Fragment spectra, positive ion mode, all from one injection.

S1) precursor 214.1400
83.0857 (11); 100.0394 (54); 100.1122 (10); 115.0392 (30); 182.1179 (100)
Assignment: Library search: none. No formula scored well. Fragments with one fitting formula: 100.1122 C6H14N+. It comes off at 5.8 min.

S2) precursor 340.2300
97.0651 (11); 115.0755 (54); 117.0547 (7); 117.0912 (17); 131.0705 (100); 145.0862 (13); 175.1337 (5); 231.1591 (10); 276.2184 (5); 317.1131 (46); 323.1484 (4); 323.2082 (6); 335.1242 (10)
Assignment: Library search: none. No formula scored well. Fragments with one fitting formula: 131.0705 C6H11O3+, 117.0912 C6H13O2+, 117.0547 C5H9O3+, 115.0755 C6H11O2+, 97.0651 C6H9O+. It comes off at 6.1 min.

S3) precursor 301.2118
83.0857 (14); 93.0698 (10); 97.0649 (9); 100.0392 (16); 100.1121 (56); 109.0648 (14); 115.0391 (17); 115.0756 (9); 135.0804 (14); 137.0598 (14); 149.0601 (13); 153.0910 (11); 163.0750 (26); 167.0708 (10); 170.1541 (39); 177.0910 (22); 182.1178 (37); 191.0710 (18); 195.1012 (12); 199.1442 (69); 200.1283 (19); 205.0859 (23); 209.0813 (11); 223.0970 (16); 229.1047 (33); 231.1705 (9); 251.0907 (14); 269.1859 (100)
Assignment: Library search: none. Formula candidates: C15H29N2O4+ (73% of fragment height). Neutral losses: CH4O to 269.1859. Fragments with one fitting formula: 170.1541 C10H20NO+, 135.0804 C9H11O+, 115.0756 C6H11O2+, 115.0391 C5H7O3+, 109.0648 C7H9O+, 100.1121 C6H14N+, 100.0392 C4H6NO2+, 97.0649 C6H9O+, 93.0698 C7H9+, 83.0857 C6H11+. It comes off at 5.2 min.

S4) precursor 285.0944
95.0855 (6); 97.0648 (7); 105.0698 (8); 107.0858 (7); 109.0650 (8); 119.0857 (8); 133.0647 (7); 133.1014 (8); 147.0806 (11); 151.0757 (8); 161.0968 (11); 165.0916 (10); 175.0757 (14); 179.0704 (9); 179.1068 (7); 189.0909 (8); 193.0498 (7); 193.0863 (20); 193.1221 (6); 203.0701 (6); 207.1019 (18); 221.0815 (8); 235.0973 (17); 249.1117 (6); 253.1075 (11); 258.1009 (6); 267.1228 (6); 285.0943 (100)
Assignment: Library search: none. No formula scored well. Fragments with one fitting formula: 133.1014 C10H13+, 119.0857 C9H11+, 109.0650 C7H9O+, 107.0858 C8H11+, 105.0698 C8H9+, 97.0648 C6H9O+, 95.0855 C7H11+. It comes off at 5.8 min.

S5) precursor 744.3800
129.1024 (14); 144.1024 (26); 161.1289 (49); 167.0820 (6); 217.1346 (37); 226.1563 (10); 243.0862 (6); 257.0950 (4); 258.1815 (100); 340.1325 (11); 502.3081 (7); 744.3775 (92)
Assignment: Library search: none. No formula scored well. Fragments with one fitting formula: 167.0820 C8H11N2O2+, 161.1289 C7H17N2O2+, 144.1024 C7H14NO2+, 129.1024 C6H13N2O+. It comes off at 5.3 min.

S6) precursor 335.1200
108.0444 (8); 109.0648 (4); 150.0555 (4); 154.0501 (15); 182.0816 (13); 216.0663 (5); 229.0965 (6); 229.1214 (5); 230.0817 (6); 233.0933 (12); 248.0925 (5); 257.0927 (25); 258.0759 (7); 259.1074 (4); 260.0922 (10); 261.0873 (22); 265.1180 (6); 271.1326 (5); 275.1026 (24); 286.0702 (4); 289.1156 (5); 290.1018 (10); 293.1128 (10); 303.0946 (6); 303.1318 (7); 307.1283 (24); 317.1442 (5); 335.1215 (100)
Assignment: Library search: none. No formula scored well. Neutral losses: CH4O to 303.0946, CH2O2 to 289.1156. Fragments with one fitting formula: 154.0501 C7H8NO3+, 109.0648 C7H9O+, 108.0444 C6H6NO+. It comes off at 5.2 min.

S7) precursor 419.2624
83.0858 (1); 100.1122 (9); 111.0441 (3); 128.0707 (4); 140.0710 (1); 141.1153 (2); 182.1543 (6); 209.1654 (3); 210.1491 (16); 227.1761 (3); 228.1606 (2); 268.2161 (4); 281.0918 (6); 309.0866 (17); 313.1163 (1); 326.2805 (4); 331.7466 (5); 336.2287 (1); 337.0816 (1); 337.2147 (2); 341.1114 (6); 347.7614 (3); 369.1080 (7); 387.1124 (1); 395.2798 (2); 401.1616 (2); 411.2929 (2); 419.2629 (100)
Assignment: The ion is C19H40NaO8+. Another ion of the same compound would help confirm this. It comes off at 5.9 min.

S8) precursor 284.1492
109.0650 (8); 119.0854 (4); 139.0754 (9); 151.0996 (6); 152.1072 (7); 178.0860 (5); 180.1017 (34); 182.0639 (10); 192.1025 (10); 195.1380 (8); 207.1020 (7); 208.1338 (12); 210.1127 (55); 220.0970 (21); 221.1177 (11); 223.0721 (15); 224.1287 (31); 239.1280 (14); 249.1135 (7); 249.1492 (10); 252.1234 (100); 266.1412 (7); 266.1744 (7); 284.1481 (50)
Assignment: C14H22NO5+; most likely C14H21NO5 as [M+H]+. No structure assigned. Confidence 0.82. It comes off at 5.6 min.
Peak assignments: 284.1481 precursor; 252.1234 C13H18NO4+ loss of CH4O; 249.1135 C14H17O4+ loss of H2O + NH3; 239.1280 C13H19O4+ loss of CH3NO; 224.1287 C12H18NO3+ loss of C2H4O2; 221.1177 C13H17O3+ loss of CH5NO2; 220.0970 C12H14NO3+ loss of C2H8O2; 210.1127 C11H16NO3+ loss of C3H6O2; 208.1338 C12H18NO2+ loss of C2H4O3; 207.1020 C12H15O3+ loss of C2H7NO2; 195.1380 C12H19O2+ loss of C2H3NO3; 192.1025 C11H14NO2+ loss of C3H8O3; 180.1017 C10H14NO2+ loss of C4H8O3; 178.0860 C10H12NO2+ loss of C4H10O3; 152.1072 C9H14NO+ loss of C5H8O4; 139.0754 C8H11O2+ loss of C6H11NO3; 119.0854 C9H11+ loss of C5H11NO5; 109.0650 C7H9O+ loss of C7H13NO4

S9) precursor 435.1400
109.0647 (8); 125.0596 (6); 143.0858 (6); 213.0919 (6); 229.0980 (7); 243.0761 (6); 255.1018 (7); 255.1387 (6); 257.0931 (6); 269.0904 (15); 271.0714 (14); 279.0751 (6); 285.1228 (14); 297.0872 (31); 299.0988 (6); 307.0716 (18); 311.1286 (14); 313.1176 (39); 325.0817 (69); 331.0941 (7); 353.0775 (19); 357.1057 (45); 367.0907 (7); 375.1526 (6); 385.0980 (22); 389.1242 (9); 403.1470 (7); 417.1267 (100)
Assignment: Best ion formula, uncertain: C20H23N2O9+. Confidence 0.51. It comes off at 5.4 min.
Peak assignments: 357.1057 C15H19NO9+•; 353.0775 C18H13N2O6+ loss of C2H10O3; 331.0941 C16H15N2O6+ loss of C4H8O3; 325.0817 C17H13N2O5+ loss of C3H10O4; 313.1176 C17H17N2O4+ loss of C3H6O5; 311.1286 C19H19O4+ loss of CH4N2O5; 307.0716 C17H11N2O4+ loss of C3H12O5; 297.0872 C16H13N2O4+ loss of C4H10O5; 285.1228 C16H17N2O3+ loss of C4H6O6; 271.0714 C14H11N2O4+ loss of C6H12O5; 269.0904 C12H15NO6+•; 257.0931 C14H13N2O3+ loss of C6H10O6; 255.1387 C17H19O2+ loss of C3H4N2O7; 255.1018 C16H15O3+ loss of C4H8N2O6; 243.0761 C13H11N2O3+ loss of C7H12O6; 229.0980 C13H13N2O2+; 213.0919 C14H13O2+; 143.0858 C11H11+; 125.0596 C7H9O2+; 109.0647 C7H9O+

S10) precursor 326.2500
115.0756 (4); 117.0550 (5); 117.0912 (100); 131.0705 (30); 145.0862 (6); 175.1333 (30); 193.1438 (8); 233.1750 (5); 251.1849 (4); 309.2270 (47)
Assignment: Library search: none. No formula scored well. Fragments with one fitting formula: 117.0912 C6H13O2+. It comes off at 5.4 min.

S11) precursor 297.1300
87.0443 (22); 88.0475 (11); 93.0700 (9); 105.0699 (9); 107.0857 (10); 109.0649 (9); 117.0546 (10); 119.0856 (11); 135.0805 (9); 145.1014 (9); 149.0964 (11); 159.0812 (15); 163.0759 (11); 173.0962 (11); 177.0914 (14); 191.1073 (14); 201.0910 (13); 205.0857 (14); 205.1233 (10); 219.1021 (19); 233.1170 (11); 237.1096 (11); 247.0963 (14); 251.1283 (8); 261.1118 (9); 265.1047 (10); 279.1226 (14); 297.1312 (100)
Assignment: Best ion formula, uncertain: C13H22NaO6+. Another ion of the same compound would help confirm this. Confidence 0.81. It comes off at 5.5 min.
Peak assignments: 297.1312 precursor; 265.1047 C12H18NaO5+ loss of CH4O; 237.1096 C11H18NaO4+ loss of C2H4O2; 219.1021 C13H15O3+ loss of H7NaO3; 205.1233 C13H17O2+ loss of H5NaO4; 205.0857 C12H13O3+ loss of CH9NaO3; 201.0910 C13H13O2+ loss of H9NaO4; 191.1073 C12H15O2+ loss of CH7NaO4; 177.0914 C11H13O2+ loss of C2H9NaO4; 173.0962 C12H13O+ loss of CH9NaO5; 163.0759 C10H11O2+ loss of C3H11NaO4; 159.0812 C11H11O+ loss of C2H11NaO5; 149.0964 C10H13O+ loss of C3H9NaO5; 145.1014 C11H13+ loss of C2H9NaO6; 135.0805 C9H11O+ loss of C4H11NaO5; 119.0856 C9H11+ loss of C4H11NaO6; 117.0546 C5H9O3+ loss of C8H13NaO3; 109.0649 C7H9O+ loss of C6H13NaO5; 107.0857 C8H11+ loss of C5H11NaO6; 105.0699 C8H9+ loss of C5H13NaO6; 93.0700 C7H9+; 87.0443 C4H7O2+

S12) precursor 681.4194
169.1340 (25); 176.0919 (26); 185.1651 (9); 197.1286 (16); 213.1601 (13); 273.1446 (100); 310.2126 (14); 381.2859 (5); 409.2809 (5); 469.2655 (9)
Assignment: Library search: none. Formula candidates: C33H57N6O9+ (100% of fragment height). Fragments with one fitting formula: 169.1340 C9H17N2O+. It comes off at 5.5 min.

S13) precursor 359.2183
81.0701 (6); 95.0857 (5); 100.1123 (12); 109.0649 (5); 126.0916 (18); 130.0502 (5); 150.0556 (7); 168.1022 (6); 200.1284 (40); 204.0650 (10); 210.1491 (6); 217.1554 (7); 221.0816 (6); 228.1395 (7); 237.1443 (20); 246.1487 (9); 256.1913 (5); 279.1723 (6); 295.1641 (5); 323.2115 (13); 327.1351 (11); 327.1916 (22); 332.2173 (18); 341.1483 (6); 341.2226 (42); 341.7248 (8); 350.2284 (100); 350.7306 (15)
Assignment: The ion is C17H31N2O6+. A better scan would help confirm this. It comes off at 5.4 min.

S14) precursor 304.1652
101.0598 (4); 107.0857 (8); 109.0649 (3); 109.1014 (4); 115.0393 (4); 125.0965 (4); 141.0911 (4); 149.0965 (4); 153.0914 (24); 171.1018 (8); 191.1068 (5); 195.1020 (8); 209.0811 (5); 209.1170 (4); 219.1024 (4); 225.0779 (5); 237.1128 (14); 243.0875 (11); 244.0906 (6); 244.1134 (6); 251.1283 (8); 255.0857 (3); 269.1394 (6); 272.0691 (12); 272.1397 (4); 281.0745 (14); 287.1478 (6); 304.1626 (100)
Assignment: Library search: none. No formula scored well. Neutral losses: CH4O to 272.1397. Fragments with one fitting formula: 171.1018 C9H15O3+, 149.0965 C10H13O+, 141.0911 C8H13O2+, 125.0965 C8H13O+, 115.0393 C5H7O3+, 109.1014 C8H13+, 109.0649 C7H9O+, 107.0857 C8H11+, 101.0598 C5H9O2+. It comes off at 5.2 min.

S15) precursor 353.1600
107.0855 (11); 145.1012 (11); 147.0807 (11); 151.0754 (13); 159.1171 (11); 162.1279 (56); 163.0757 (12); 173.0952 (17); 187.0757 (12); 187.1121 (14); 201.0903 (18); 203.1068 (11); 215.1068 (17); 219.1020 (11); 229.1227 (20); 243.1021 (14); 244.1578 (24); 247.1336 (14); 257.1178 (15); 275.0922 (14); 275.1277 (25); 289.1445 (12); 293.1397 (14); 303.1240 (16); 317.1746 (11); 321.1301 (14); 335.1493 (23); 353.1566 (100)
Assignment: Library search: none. Formula candidates: C19H21N4O3+ (95% of fragment height). Neutral losses: H2O to 335.1493, C2H4O2 to 293.1397, CH2O2 + H2O to 289.1445. Fragments with one fitting formula: 162.1279 C11H16N+, 159.1171 C12H15+, 145.1012 C11H13+, 107.0855 C8H11+. It comes off at 5.9 min.

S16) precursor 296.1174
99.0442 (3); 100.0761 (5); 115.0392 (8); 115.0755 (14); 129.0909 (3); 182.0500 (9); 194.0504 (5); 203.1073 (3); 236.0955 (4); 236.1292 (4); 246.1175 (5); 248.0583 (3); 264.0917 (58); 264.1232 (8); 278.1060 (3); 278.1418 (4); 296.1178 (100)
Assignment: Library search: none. No formula scored well. Neutral losses: CH4O to 264.0917. Fragments with one fitting formula: 115.0755 C6H11O2+, 115.0392 C5H7O3+, 100.0761 C5H10NO+. It comes off at 6.0 min.

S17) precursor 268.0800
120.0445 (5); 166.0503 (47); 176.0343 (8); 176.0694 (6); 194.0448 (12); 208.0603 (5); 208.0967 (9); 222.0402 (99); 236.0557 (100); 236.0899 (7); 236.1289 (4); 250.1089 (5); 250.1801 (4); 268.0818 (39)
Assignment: C12H14NO6+; most likely C12H13NO6 as [M+H]+. No structure assigned. Confidence 0.72. It comes off at 5.3 min.
Peak assignments: 268.0818 precursor; 236.0557 C11H10NO5+ loss of CH4O; 222.0402 C10H8NO5+ loss of C2H6O; 208.0603 C10H10NO4+ loss of C2H4O2; 194.0448 C9H8NO4+ loss of C3H6O2; 176.0343 C9H6NO3+ loss of C3H8O3; 166.0503 C8H8NO3+ loss of C4H6O3; 120.0445 C7H6NO+ loss of C5H8O5

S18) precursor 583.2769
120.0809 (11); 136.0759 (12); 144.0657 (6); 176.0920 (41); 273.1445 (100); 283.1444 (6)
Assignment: Best ion formula, uncertain: C30H39N4O8+. Confidence 0.62. It comes off at 5.1 min.
Peak assignments: 283.1444 C17H19N2O2+; 273.1445 C12H21N2O5+; 176.0920 C7H14NO4+; 144.0657 C6H10NO3+; 136.0759 C8H10NO+; 120.0809 C8H10N+

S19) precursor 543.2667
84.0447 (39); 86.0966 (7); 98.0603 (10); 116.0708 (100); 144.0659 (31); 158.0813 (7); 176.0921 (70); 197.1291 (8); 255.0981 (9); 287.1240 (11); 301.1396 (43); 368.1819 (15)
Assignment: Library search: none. Formula candidates: C24H39N4O10+ (97% of fragment height). Fragments with one fitting formula: 158.0813 C7H12NO3+, 144.0659 C6H10NO3+, 116.0708 C5H10NO2+, 98.0603 C5H8NO+, 86.0966 C5H12N+, 84.0447 C4H6NO+. Commonly read as 84.0447 (glutamate or glutamine fragment), though other structures fit. It comes off at 5.7 min.

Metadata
Organism or sample type: Pseudo-nitzschia delicatissima
MS platform: Q-Exactive
Extract: filtered (DOM)
Material: culture dissolved organic matter
Dataset: Pseudonitzschia Metabolomes
Accession: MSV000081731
